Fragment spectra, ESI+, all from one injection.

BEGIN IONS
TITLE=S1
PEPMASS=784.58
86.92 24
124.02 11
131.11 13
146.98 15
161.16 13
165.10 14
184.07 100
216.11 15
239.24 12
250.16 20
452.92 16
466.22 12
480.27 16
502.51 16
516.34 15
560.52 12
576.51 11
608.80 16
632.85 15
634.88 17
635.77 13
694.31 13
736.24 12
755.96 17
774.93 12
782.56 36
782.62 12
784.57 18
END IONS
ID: Tentative composition C44H83NO8P+. Observed at 30.5 min.

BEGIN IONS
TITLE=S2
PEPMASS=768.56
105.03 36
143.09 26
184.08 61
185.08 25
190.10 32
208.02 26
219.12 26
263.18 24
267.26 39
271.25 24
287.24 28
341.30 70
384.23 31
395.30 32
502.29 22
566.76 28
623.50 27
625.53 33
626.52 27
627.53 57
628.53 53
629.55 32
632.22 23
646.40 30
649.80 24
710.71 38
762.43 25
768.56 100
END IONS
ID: Likely the lipid PE 38:4 (C43H78NO8P, [M+H]+). Observed at 30.6 min.

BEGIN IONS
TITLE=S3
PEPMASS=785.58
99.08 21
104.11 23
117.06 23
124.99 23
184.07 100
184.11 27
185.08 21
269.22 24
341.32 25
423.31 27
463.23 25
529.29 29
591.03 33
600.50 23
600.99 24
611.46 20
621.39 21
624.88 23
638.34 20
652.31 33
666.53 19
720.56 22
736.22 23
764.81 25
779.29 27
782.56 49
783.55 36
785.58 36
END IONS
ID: Tentative composition C43H82N2O8P+. Observed at 30.9 min.

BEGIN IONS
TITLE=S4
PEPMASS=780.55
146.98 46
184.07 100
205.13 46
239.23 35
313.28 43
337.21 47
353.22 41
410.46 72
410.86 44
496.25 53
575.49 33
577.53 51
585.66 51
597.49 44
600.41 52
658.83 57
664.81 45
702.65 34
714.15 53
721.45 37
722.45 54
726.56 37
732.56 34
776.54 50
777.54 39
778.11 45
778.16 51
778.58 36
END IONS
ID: A weak lead: PC 36:4;O, C44H80NO9P, [M+H-H2O]+. Observed at 30.3 min.

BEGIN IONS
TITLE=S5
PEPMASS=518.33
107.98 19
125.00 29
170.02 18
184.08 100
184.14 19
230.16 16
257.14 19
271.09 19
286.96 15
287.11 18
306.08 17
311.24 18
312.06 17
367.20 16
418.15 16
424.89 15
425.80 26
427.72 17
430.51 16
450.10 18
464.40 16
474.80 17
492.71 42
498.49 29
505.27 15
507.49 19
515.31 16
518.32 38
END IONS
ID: A weak lead: LPC 18:3, C26H48NO7P, [M+H]+. Observed at 30.2 min.

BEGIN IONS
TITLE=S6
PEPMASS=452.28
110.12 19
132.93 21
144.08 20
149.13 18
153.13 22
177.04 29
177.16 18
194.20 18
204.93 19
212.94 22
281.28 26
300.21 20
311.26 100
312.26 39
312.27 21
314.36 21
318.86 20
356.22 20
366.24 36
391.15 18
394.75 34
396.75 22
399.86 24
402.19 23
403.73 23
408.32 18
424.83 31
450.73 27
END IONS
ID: A weak lead: LPE 16:1, C21H42NO7P, [M+H]+. Observed at 30.3 min.

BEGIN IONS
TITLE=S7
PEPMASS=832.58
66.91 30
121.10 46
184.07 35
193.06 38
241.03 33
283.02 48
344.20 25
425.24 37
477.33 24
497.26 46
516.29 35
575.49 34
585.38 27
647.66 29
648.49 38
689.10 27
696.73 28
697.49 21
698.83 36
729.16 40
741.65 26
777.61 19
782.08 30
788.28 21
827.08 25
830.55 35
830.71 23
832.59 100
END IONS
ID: Tentative composition C48H83NO8P+. Observed at 30.8 min.

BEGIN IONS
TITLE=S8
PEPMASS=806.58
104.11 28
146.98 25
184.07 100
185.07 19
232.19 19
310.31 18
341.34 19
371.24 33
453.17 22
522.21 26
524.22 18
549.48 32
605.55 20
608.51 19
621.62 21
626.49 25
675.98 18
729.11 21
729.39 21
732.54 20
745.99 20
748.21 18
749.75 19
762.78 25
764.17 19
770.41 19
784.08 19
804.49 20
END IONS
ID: Tentative composition C46H81NO8P+. Observed at 30.1 min.

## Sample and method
Organism: Mus musculus
Mass spectrometer: maXis
Material: brain
Data set: Autism MIA mouse model 20140808
Accession: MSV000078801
